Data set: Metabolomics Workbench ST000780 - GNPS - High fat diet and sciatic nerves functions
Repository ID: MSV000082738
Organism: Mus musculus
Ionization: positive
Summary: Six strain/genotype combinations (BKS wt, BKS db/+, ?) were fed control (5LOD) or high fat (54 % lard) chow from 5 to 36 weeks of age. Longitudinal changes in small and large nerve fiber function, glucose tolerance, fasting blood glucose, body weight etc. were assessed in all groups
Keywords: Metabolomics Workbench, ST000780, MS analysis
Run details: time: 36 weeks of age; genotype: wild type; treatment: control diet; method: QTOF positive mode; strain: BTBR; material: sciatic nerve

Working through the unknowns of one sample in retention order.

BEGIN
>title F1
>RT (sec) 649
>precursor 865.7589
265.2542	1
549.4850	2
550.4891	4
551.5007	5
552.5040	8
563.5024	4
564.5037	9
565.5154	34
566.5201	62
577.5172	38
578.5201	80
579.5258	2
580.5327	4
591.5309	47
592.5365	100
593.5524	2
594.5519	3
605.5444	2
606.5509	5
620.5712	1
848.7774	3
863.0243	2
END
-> Ion formula C55H102NaO5+; adduct and structure open. This ion alone may not settle the call.

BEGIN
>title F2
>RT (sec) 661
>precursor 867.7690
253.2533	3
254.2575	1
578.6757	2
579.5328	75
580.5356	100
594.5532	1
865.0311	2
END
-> Tentative composition C53H103O8+. A better scan would help confirm this.

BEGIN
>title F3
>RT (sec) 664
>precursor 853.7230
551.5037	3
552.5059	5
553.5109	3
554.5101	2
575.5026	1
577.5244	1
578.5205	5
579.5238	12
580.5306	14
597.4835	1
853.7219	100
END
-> Ion formula C53H98NaO6+; adduct and structure open. This ion alone may not settle the call.

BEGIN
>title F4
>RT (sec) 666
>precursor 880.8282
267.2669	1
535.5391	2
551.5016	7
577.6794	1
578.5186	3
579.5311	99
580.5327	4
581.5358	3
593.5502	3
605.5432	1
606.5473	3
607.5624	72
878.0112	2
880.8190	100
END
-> Tentative composition C55H108NO6+. The selected precursor is its M+2 isotope peak.

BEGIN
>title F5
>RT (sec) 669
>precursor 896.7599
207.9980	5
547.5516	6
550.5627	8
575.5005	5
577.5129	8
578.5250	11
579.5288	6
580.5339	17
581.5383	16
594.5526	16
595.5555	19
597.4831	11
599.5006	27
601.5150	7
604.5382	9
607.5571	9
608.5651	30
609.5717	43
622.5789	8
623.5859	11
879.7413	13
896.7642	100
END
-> Tentative composition C57H102NO6+. A better scan would help confirm this.
Peak assignments: 896.7642 C57H102NO6+ precursor; 879.7413 C57H99O6+ (loss of NH3); 622.5789 C39H76NO4+; 608.5651 C38H74NO4+; 580.5339 C36H70NO4+

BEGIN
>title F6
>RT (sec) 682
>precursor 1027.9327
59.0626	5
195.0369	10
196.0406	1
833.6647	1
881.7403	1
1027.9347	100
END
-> Ion formula C65H123N2O6+; adduct and structure open. This ion alone may not settle the call.

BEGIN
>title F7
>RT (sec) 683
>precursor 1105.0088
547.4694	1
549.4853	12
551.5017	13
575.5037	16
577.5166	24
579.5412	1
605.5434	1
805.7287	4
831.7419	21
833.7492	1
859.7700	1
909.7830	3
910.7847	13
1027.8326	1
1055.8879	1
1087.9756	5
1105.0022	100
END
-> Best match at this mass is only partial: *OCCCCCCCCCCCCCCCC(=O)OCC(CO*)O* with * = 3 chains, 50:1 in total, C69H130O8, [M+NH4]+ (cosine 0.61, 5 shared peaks). Formula: undetermined.

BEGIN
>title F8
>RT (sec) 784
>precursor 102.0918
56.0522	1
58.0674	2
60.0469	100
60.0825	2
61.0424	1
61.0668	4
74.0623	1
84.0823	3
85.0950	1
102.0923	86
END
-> Tentative composition C5H12NO+. The call may need more than this one scan. Some main peaks are unassigned, so the spectrum may be mixed.

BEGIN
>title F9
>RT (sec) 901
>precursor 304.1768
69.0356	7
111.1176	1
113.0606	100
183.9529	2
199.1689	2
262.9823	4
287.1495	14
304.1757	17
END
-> Tentatively C=C(C)C(=O)OCCOCCOCCOC(=O)C(=C)C or a related isomer (C14H22O6, [M+NH4]+). Likely class: Carboxylic acids and derivatives.
Chance of each structure for C14H22O6 [M+NH4]+: C=C(C)C(=O)OCCOCCOCCOC(=O)C(=C)C: 47%; none of these: 53%
Peak assignments: 304.1757 C14H26NO6+ precursor; 287.1495 C14H23O6+ (loss of NH3); 113.0606 C6H9O2+

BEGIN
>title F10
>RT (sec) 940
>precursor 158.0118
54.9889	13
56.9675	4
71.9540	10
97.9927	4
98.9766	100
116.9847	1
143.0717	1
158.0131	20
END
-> Reads as inorganic or metal-containing ion.

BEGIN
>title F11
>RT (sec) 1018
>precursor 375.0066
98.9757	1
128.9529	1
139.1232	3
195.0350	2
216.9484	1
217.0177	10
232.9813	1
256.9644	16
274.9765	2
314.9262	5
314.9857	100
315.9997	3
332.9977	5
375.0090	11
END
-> Reads as inorganic or metal-containing ion.

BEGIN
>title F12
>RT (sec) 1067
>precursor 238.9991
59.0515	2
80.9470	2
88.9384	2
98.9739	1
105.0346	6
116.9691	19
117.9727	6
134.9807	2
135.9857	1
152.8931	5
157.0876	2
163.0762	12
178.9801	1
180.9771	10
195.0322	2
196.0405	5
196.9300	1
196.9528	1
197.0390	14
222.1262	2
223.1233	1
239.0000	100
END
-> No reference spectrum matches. Formula: undetermined.

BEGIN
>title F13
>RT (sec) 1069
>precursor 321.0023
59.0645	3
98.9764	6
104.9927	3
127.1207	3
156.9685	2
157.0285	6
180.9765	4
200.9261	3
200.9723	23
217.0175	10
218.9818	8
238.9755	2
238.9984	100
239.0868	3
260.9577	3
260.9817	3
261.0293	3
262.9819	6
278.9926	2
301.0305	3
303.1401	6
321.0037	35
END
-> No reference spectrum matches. Tentative formulas, best first: C9H11N2O7P2+ (73% of fragment height).

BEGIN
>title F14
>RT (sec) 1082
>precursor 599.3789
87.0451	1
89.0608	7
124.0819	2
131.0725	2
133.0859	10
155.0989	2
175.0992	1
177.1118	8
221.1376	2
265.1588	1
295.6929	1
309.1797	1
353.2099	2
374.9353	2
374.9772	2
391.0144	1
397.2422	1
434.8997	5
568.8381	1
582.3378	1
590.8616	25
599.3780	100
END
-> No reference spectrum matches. Formula: undetermined. Fragments with one fitting formula: 89.0608 C4H9O2+, 87.0451 C4H7O2+.
